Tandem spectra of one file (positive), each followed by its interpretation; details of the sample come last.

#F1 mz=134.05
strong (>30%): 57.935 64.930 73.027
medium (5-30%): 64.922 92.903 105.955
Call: Likely inorganic or metal-containing ion. This scan alone may not settle the call. It comes off at 866 s.

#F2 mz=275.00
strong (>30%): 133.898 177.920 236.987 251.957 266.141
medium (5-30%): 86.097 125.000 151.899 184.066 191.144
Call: Likely inorganic or metal-containing ion. This scan alone may not settle the call. It comes off at 865 s.

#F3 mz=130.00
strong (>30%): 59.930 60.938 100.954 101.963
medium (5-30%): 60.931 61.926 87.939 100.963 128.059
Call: Likely inorganic or metal-containing ion. It comes off at 867 s.

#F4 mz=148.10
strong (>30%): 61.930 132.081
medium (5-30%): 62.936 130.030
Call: Likely inorganic or metal-containing ion. This scan alone may not settle the call. It comes off at 866 s.

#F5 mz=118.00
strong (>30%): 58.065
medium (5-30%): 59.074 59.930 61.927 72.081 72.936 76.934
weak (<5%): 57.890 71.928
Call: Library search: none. Formula: undetermined. It comes off at 867 s.

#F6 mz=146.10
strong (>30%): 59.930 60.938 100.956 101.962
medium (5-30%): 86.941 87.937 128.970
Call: Likely inorganic or metal-containing ion. It comes off at 866 s.

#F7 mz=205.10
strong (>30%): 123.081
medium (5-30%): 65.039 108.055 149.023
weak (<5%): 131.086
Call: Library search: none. Formula: undetermined. It comes off at 867 s.

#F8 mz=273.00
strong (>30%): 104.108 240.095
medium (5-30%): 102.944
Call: Likely inorganic or metal-containing ion. This scan alone may not settle the call. It comes off at 865 s.

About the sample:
Species: Mus musculus
Acquired on: ABI Sciex 5600 TripleTOF
Preparation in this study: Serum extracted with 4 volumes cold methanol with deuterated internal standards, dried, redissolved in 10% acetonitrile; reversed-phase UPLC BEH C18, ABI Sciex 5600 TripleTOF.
Treatment: none (chow diet)
Material: serum
Genotype: Ahr heterozygous (Ahr+/-)
Sample: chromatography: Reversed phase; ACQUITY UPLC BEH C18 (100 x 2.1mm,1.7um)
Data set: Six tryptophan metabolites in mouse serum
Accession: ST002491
